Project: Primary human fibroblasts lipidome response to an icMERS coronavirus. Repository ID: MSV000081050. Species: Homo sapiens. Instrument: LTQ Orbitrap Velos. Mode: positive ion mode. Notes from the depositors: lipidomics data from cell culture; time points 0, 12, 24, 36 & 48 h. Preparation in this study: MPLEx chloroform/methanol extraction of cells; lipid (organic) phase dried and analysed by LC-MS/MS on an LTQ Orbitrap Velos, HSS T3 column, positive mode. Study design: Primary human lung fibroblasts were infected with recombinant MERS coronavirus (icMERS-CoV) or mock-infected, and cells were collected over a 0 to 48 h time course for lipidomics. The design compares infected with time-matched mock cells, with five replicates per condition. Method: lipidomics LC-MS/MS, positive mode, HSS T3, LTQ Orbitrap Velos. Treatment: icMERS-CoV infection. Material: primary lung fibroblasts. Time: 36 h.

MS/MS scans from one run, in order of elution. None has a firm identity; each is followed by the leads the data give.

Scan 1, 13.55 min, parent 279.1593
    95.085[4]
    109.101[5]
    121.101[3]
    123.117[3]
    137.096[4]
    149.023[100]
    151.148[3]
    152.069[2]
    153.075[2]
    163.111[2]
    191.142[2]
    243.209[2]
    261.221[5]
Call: [M+H]+ of C16H22O4; a weak lead is Dibutyl phthalate, CCCCOC(=O)c1ccccc1C(=O)OCCCC or something close to it. (p = 0.51).
Assigned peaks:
  m/z 95.085 C7H11+
  m/z 109.101 C8H13+
  m/z 137.096 C9H13O+
  m/z 149.023 C8H5O3+
Ranked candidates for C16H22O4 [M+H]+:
  Dibutyl phthalate, CCCCOC(=O)c1ccccc1C(=O)OCCCC (0.51)
  Diisobutyl phthalate, CC(C)COC(=O)c1ccccc1C(=O)OCC(C)C (0.07)
  MEHP, CCCCC(CC)COC(=O)c1ccccc1C(=O)O (0.05)
  other (0.37)

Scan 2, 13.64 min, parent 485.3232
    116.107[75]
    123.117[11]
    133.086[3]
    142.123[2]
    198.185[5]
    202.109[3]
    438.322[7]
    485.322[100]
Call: Tentative composition C25H45N2O7+. (p = 0.76).
Assigned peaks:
  m/z 116.107 C6H14NO+
  m/z 123.117 C9H15+
  m/z 198.185 C12H24NO+
  m/z 485.322 C25H45N2O7+ (precursor)

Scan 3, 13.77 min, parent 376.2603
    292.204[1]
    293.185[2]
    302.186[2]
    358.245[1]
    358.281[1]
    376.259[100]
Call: Likely CC(C)(C)C(=O)Nc1cc(NC(=O)C(C)(C)C)cc(NC(=O)C(C)(C)C)c1 (C21H33N3O3, [M+H]+). (p = 0.77).
Assigned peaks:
  m/z 293.185 C16H25N2O3+ loss of C5H9N
  m/z 302.186 C17H24N3O2+ loss of C4H10O
  m/z 376.259 C21H34N3O3+ (precursor)
Ranked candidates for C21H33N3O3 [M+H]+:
  CC(C)(C)C(=O)Nc1cc(NC(=O)C(C)(C)C)cc(NC(=O)C(C)(C)C)c1 (0.77)
  other (0.23)

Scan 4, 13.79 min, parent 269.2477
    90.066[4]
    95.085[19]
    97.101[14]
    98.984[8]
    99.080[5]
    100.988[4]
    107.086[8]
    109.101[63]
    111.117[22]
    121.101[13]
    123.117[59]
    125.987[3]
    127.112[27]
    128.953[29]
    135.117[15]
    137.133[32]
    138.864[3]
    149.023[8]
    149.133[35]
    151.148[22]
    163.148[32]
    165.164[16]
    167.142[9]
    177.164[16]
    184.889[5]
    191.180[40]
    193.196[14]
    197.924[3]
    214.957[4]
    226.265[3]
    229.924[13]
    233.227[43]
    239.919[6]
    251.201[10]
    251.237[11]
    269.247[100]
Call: Ion C17H33O2+, likely [M+H]+ of C17H32O2; structure open. (p = 0.83).
Assigned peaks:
  m/z 95.085 C7H11+
  m/z 97.101 C7H13+
  m/z 99.080 C6H11O+
  m/z 107.086 C8H11+
  m/z 109.101 C8H13+
  m/z 111.117 C8H15+
  m/z 121.101 C9H13+
  m/z 123.117 C9H15+
  m/z 127.112 C8H15O+
  m/z 135.117 C10H15+
  m/z 137.133 C10H17+
  m/z 151.148 C11H19+
  m/z 165.164 C12H21+
  m/z 167.142 C11H19O+
  m/z 191.180 C14H23+ loss of C3H10O2
  m/z 193.196 C14H25+ loss of C3H8O2
  m/z 233.227 C17H29+ loss of 2 H2O
  m/z 251.237 C17H31O+ loss of H2O
  m/z 269.247 C17H33O2+ (precursor)

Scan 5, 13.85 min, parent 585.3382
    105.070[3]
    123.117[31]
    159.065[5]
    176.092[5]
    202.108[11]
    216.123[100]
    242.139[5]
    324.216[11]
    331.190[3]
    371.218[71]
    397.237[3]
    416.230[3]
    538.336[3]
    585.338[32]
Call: Low-mass fragments fit 123.117 C9H15+. Ranked ion formulas (unconfirmed): C29H49N2O10+ 0.32.

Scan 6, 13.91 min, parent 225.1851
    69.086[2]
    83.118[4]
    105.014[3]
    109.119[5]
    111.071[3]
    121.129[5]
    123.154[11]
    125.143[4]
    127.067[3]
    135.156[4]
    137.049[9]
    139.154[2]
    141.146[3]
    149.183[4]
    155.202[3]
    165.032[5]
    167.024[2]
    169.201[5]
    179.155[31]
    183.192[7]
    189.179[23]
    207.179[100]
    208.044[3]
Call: Tentative composition C14H25O2+. Much of the strong signal is not assigned to this ion.

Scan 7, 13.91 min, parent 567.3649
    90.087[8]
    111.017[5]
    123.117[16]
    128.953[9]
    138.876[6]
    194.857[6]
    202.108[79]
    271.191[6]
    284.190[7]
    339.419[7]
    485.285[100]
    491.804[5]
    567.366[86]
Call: Ion C30H51N2O8+, likely [M+H]+ of C30H50N2O8; structure open. (p = 0.71).
Assigned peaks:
  m/z 123.117 C9H15+
  m/z 202.108 C9H16NO4+
  m/z 271.191 C15H27O4+
  m/z 485.285 C24H41N2O8+ loss of C6H10
  m/z 567.366 C30H51N2O8+ (precursor)

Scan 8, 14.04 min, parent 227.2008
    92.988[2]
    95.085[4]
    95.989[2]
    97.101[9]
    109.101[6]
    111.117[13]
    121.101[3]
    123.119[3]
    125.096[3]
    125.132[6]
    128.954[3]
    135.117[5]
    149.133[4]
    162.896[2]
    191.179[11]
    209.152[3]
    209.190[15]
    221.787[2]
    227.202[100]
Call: Losses from the precursor: H2O to 209.190, 2 H2O to 191.179. Ranked ion formulas (unconfirmed): C14H27O2+ 0.94. If C14H27O2+: assigned ions: 209.190 C14H25O+, 191.179 C14H23+, 149.133 C11H17+, 125.132 C9H17+, 125.096 C8H13O+, 121.101 C9H13+, 111.117 C8H15+, 109.101 C8H13+, 97.101 C7H13+, 95.085 C7H11+.

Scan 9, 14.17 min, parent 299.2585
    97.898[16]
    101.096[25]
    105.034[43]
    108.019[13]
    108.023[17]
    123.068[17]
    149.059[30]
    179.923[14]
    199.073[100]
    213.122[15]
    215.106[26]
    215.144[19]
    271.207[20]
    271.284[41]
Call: Tentative composition C18H35O3+. A better scan would help confirm this.

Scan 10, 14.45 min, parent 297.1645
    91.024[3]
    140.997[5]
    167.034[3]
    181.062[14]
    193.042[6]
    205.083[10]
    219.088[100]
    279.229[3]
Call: Composition C23H21+; not identified further. A better scan would help confirm this. Much of the strong signal is not assigned to this ion.

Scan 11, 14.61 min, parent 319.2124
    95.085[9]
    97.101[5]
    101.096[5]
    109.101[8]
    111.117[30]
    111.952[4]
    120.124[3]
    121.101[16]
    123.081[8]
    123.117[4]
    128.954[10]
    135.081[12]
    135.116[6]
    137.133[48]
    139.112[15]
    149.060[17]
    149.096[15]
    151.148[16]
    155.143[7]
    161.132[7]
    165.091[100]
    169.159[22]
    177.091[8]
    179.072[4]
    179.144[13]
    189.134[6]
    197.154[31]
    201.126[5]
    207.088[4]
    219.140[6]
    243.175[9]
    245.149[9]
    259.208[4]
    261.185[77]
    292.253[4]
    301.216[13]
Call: Low-mass fragments fit 169.159 C11H21O+, 161.132 C12H17+, 155.143 C10H19O+, 151.148 C11H19+, 139.112 C9H15O+, 137.133 C10H17+, 121.101 C9H13+, 111.117 C8H15+, 109.101 C8H13+, 95.085 C7H11+. Ranked ion formulas (unconfirmed): C17H27N4O2+ 0.24.

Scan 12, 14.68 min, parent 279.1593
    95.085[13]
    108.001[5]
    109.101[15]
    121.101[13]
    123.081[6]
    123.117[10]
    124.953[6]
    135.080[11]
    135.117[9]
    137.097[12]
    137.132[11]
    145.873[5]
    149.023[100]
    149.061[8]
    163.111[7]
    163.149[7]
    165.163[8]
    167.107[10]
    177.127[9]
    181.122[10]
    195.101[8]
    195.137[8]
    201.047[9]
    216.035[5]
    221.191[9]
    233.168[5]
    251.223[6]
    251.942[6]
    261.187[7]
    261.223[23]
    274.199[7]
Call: Ion C16H23O4+, likely [M+H]+ of C16H22O4; structure open. Likely class: Benzene and substituted derivatives. (p = 1.00).
Assigned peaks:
  m/z 95.085 C7H11+
  m/z 109.101 C8H13+
  m/z 121.101 C9H13+
  m/z 123.081 C8H11O+
  m/z 123.117 C9H15+
  m/z 135.080 C9H11O+
  m/z 135.117 C10H15+
  m/z 137.097 C9H13O+
  m/z 137.132 C10H17+
  m/z 149.023 C8H5O3+
  m/z 163.149 C12H19+
  m/z 165.163 C12H21+
  m/z 167.107 C10H15O2+
  m/z 177.127 C12H17O+
  m/z 181.122 C11H17O2+ loss of C5H6O2
  m/z 195.101 C11H15O3+ loss of C5H8O
  m/z 195.137 C12H19O2+ loss of C4H4O2
Ranked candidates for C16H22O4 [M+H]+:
  Dibutyl phthalate, CCCCOC(=O)c1ccccc1C(=O)OCCCC (0.27)
  Diisobutyl phthalate, CC(C)COC(=O)c1ccccc1C(=O)OCC(C)C (0.09)
  Octyl hydrogen phthalate, CCCCCCCCOC(=O)c1ccccc1C(=O)O (0.06)
  MEHP, CCCCC(CC)COC(=O)c1ccccc1C(=O)O (0.05)
  di-sec-butyl phthalate, CCC(C)OC(=O)c1ccccc1C(=O)OC(C)CC (0.04)
  other (0.49)

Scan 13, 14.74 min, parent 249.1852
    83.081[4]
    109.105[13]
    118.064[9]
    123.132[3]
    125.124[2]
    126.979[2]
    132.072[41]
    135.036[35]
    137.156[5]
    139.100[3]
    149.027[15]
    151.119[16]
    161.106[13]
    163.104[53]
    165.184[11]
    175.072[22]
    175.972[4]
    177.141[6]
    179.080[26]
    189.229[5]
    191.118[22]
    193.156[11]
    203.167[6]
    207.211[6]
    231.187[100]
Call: Composition C16H25O2+; not identified further. A better scan would help confirm this. Much of the strong signal is not assigned to this ion.

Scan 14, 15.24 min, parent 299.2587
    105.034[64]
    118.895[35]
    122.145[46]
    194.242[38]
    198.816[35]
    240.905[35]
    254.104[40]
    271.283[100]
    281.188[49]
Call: Tentative composition C18H35O3+. A better scan would help confirm this.

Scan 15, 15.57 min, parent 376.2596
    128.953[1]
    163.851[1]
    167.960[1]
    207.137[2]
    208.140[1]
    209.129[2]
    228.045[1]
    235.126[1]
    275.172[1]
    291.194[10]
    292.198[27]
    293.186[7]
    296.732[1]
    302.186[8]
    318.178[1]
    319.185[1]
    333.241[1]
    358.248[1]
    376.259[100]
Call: Tentative composition C21H34N3O3+.

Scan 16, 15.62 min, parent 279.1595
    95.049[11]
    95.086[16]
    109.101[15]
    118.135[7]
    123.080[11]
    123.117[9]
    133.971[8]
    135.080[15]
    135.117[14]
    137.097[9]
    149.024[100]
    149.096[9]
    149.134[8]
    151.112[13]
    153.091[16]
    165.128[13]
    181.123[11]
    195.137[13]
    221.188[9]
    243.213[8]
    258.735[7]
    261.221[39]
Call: Ion C16H23O4+, likely [M+H]+ of C16H22O4; structure open. Likely class: Benzene and substituted derivatives. (p = 0.99).
Assigned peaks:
  m/z 95.049 C6H7O+
  m/z 95.086 C7H11+
  m/z 109.101 C8H13+
  m/z 123.080 C8H11O+
  m/z 123.117 C9H15+
  m/z 135.080 C9H11O+
  m/z 135.117 C10H15+
  m/z 137.097 C9H13O+
  m/z 149.024 C8H5O3+
  m/z 149.096 C10H13O+
  m/z 151.112 C10H15O+
  m/z 153.091 C9H13O2+
  m/z 165.128 C11H17O+
  m/z 181.123 C11H17O2+ loss of C5H6O2
Ranked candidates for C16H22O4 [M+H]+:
  Dibutyl phthalate, CCCCOC(=O)c1ccccc1C(=O)OCCCC (0.30)
  Diisobutyl phthalate, CC(C)COC(=O)c1ccccc1C(=O)OCC(C)C (0.07)
  Octyl hydrogen phthalate, CCCCCCCCOC(=O)c1ccccc1C(=O)O (0.05)
  MEHP, CCCCC(CC)COC(=O)c1ccccc1C(=O)O (0.05)
  other (0.53)
